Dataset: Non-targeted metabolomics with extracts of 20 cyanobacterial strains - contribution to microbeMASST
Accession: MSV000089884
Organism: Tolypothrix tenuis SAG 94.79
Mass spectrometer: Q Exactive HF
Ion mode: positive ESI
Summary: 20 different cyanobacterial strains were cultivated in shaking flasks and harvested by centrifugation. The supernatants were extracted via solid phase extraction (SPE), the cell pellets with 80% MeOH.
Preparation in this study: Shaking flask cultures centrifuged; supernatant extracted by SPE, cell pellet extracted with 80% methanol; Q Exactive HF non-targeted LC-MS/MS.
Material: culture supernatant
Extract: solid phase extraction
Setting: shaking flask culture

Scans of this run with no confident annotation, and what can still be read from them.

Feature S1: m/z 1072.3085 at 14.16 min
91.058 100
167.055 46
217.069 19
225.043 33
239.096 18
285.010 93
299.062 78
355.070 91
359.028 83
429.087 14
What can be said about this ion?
Likely siloxane background ion.

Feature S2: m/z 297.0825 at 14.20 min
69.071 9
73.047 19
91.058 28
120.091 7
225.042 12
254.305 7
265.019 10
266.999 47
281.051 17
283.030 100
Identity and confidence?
Likely iron adduct ion: FeC10H25O4S+.

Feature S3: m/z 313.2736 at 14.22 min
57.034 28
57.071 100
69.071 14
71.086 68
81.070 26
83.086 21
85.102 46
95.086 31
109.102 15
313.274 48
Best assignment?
Probably MG 16:0, C19H38O4, as [M+H-H2O]+.
Peaks:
m/z 313.274 C19H37O3+ (precursor)
m/z 109.102 C8H13+
m/z 95.086 C7H11+
m/z 85.102 C6H13+
m/z 83.086 C6H11+
m/z 81.070 C6H9+
m/z 71.086 C5H11+
m/z 69.071 C5H9+
m/z 57.071 C4H9+
m/z 57.034 C3H5O+

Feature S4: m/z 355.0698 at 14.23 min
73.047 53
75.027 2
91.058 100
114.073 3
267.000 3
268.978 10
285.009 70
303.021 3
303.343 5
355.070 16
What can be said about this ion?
Likely siloxane background ion.

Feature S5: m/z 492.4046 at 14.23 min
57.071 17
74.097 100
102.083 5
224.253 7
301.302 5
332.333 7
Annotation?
Best ion formula, uncertain: C30H54NO4+. This scan alone may not settle the call.
Peaks:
m/z 332.333 C23H42N+
m/z 57.071 C4H9+

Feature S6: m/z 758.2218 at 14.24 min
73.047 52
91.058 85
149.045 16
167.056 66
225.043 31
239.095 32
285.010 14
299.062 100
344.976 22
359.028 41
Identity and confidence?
Likely siloxane background ion.

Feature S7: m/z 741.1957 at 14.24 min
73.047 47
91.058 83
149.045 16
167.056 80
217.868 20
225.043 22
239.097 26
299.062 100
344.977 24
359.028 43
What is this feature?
Likely siloxane background ion.

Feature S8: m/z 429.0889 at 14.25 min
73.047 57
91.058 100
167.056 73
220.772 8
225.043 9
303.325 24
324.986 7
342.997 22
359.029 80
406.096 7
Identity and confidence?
Likely siloxane background ion.

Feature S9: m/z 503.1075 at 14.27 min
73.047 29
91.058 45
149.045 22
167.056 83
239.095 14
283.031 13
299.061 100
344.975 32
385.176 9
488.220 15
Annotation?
Likely siloxane background ion.

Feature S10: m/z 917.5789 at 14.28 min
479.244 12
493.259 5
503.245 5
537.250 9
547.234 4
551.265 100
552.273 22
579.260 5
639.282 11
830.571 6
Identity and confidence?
Best ion formula, uncertain: C56H77N4O7+.
Peaks:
m/z 639.282 C36H39N4O7+
m/z 579.260 C34H35N4O5+
m/z 552.273 C30H38N3O7+
m/z 551.265 C33H35N4O4+
m/z 547.234 C33H31N4O4+
m/z 537.250 C32H33N4O4+
m/z 493.259 C30H37O6+
Structure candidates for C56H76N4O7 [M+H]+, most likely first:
C=Cc1c(C)c2cc3nc(c4c5nc(cc6[nH]c(cc1[nH]2)c(C)c6CC)C(C)=C5C(=O)OC4(OC)C(=O)OC)C(CCC(=O)OCC=C(C)CCCC(C)CCCC(C)CCCC(C)C)C3C, p=17%
C=Cc1c2[nH]c(c1C)C=C1N=C(C(=C(O)C(=O)OC)C3=NC(=CC4=NC(=C2)C(C)=C4CC)C(C)=C3C(=O)OC)C(CCC(=O)OCC=C(C)CCCC(C)CCCC(C)CCCC(C)C)C1C, p=6%
something else, p=77%

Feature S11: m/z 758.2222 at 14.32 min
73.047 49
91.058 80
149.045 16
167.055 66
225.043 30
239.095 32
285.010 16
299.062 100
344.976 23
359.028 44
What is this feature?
Likely siloxane background ion.

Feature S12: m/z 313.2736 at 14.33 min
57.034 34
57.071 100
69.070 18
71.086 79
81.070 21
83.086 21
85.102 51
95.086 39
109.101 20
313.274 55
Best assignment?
Probably MG 16:0, C19H38O4, as [M+H-H2O]+.
Peaks:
m/z 313.274 C19H37O3+ (precursor)
m/z 109.101 C8H13+
m/z 95.086 C7H11+
m/z 85.102 C6H13+
m/z 83.086 C6H11+
m/z 81.070 C6H9+
m/z 71.086 C5H11+
m/z 69.070 C5H9+
m/z 57.071 C4H9+
m/z 57.034 C3H5O+

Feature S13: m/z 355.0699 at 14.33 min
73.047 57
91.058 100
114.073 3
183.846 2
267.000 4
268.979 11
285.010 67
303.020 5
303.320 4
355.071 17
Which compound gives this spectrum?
Likely siloxane background ion.

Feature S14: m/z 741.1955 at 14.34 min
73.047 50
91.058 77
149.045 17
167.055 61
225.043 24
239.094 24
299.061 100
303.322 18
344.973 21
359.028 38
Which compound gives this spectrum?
Likely siloxane background ion.

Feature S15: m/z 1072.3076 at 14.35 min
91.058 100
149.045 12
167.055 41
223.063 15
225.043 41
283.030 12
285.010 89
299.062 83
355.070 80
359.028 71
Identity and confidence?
Likely siloxane background ion.

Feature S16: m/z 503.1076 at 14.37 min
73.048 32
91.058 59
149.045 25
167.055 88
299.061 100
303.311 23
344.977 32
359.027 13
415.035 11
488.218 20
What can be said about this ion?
Likely siloxane background ion.

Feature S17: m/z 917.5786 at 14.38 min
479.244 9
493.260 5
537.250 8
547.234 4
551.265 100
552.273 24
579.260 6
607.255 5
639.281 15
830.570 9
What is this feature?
Best ion formula, uncertain: C56H77N4O7+.
Peaks:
m/z 639.281 C36H39N4O7+
m/z 579.260 C34H35N4O5+
m/z 552.273 C30H38N3O7+
m/z 551.265 C33H35N4O4+
m/z 537.250 C32H33N4O4+
Structure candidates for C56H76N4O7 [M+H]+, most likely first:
C=Cc1c(C)c2cc3nc(c4c5nc(cc6[nH]c(cc1[nH]2)c(C)c6CC)C(C)=C5C(=O)OC4(OC)C(=O)OC)C(CCC(=O)OCC=C(C)CCCC(C)CCCC(C)CCCC(C)C)C3C, p=17%
C=Cc1c2[nH]c(c1C)C=C1N=C(C(=C(O)C(=O)OC)C3=NC(=CC4=NC(=C2)C(C)=C4CC)C(C)=C3C(=O)OC)C(CCC(=O)OCC=C(C)CCCC(C)CCCC(C)CCCC(C)C)C1C, p=6%
something else, p=77%

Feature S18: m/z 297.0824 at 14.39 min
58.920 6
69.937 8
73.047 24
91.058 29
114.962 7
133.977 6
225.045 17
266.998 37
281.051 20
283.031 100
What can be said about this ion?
Likely iron adduct ion: FeC10H25O4S+.

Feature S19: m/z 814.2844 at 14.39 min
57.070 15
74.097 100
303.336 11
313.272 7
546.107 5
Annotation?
Small ions: 74.097 C4H12N+, 57.070 C4H9+.

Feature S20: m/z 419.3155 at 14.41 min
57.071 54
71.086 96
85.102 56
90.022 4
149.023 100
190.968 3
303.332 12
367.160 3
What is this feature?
Candidate ion formulas, none certain: C26H43O4+ 0.83. If right, neutral C26H42O4, [M+H]+. If C26H43O4+: fragment formulas: 149.023 C8H5O3+, 85.102 C6H13+, 71.086 C5H11+, 57.071 C4H9+. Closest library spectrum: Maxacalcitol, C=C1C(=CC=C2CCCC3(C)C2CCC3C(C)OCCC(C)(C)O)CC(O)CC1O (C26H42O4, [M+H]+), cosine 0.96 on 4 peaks; too weak to name it.

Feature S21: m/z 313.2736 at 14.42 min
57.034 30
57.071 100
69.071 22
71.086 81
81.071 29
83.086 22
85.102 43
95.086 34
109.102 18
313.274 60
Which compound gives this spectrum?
Probably MG 16:0, C19H38O4, as [M+H-H2O]+.
Peaks:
m/z 313.274 C19H37O3+ (precursor)
m/z 109.102 C8H13+
m/z 95.086 C7H11+
m/z 85.102 C6H13+
m/z 83.086 C6H11+
m/z 81.071 C6H9+
m/z 71.086 C5H11+
m/z 69.071 C5H9+
m/z 57.071 C4H9+
m/z 57.034 C3H5O+

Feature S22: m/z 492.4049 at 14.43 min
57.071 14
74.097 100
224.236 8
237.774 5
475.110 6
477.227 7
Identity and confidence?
Best ion formula, uncertain: C30H54NO4+.
Peaks:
m/z 57.071 C4H9+

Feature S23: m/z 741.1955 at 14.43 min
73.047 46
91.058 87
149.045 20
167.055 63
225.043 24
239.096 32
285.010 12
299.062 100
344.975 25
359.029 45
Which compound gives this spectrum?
Likely siloxane background ion.

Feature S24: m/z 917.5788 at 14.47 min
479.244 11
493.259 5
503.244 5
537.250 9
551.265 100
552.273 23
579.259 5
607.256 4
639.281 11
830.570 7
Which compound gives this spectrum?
Best ion formula, uncertain: C56H77N4O7+.
Peaks:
m/z 639.281 C36H39N4O7+
m/z 607.256 C35H35N4O6+
m/z 552.273 C30H38N3O7+
m/z 551.265 C33H35N4O4+
m/z 537.250 C32H33N4O4+
m/z 493.259 C30H37O6+
Structure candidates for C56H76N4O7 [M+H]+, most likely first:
C=Cc1c(C)c2cc3nc(c4c5nc(cc6[nH]c(cc1[nH]2)c(C)c6CC)C(C)=C5C(=O)OC4(OC)C(=O)OC)C(CCC(=O)OCC=C(C)CCCC(C)CCCC(C)CCCC(C)C)C3C, p=17%
C=Cc1c2[nH]c(c1C)C=C1N=C(C(=C(O)C(=O)OC)C3=NC(=CC4=NC(=C2)C(C)=C4CC)C(C)=C3C(=O)OC)C(CCC(=O)OCC=C(C)CCCC(C)CCCC(C)CCCC(C)C)C1C, p=6%
something else, p=77%

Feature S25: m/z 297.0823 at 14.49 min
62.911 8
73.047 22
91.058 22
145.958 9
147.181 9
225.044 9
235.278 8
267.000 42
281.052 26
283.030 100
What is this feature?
Likely iron adduct ion: FeC10H25O4S+.

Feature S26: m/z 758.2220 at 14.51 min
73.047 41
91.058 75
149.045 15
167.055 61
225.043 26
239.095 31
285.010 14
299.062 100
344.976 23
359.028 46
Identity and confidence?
Likely siloxane background ion.

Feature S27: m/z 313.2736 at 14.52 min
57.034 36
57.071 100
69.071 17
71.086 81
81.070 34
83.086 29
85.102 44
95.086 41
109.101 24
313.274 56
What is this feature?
Probably MG 16:0, C19H38O4, as [M+H-H2O]+.
Peaks:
m/z 313.274 C19H37O3+ (precursor)
m/z 109.101 C8H13+
m/z 95.086 C7H11+
m/z 85.102 C6H13+
m/z 83.086 C6H11+
m/z 81.070 C6H9+
m/z 71.086 C5H11+
m/z 69.071 C5H9+
m/z 57.071 C4H9+
m/z 57.034 C3H5O+

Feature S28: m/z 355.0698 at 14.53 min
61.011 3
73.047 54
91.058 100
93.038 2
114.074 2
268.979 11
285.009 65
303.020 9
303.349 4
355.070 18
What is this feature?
Likely siloxane background ion.

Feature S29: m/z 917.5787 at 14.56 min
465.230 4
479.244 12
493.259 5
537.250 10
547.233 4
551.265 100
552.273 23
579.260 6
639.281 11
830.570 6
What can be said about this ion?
Best ion formula, uncertain: C56H77N4O7+.
Peaks:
m/z 639.281 C36H39N4O7+
m/z 579.260 C34H35N4O5+
m/z 552.273 C30H38N3O7+
m/z 551.265 C33H35N4O4+
m/z 537.250 C32H33N4O4+
m/z 493.259 C30H37O6+
Structure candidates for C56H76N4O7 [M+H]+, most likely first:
C=Cc1c(C)c2cc3nc(c4c5nc(cc6[nH]c(cc1[nH]2)c(C)c6CC)C(C)=C5C(=O)OC4(OC)C(=O)OC)C(CCC(=O)OCC=C(C)CCCC(C)CCCC(C)CCCC(C)C)C3C, p=17%
C=Cc1c2[nH]c(c1C)C=C1N=C(C(=C(O)C(=O)OC)C3=NC(=CC4=NC(=C2)C(C)=C4CC)C(C)=C3C(=O)OC)C(CCC(=O)OCC=C(C)CCCC(C)CCCC(C)CCCC(C)C)C1C, p=6%
something else, p=77%

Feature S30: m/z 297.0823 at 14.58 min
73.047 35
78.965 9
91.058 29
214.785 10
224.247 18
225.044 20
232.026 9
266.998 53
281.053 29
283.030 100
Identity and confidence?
Likely iron adduct ion: FeC10H25O4S+.

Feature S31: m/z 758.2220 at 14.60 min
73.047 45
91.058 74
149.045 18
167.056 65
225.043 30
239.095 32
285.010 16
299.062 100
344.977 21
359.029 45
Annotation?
Likely siloxane background ion.

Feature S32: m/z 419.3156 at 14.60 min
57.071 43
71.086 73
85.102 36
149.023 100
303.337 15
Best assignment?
Small ions: 149.023 C8H5O3+, 85.102 C6H13+, 71.086 C5H11+. Possible markers: 149.023 (phthalate).

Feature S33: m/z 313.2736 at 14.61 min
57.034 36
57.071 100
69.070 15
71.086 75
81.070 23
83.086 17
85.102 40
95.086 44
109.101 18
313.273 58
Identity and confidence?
Probably MG 16:0, C19H38O4, as [M+H-H2O]+.
Peaks:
m/z 313.273 C19H37O3+ (precursor)
m/z 109.101 C8H13+
m/z 95.086 C7H11+
m/z 85.102 C6H13+
m/z 83.086 C6H11+
m/z 81.070 C6H9+
m/z 71.086 C5H11+
m/z 69.070 C5H9+
m/z 57.071 C4H9+
m/z 57.034 C3H5O+

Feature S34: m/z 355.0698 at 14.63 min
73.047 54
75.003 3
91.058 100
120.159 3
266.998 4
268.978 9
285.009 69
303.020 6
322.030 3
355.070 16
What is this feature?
Likely siloxane background ion.
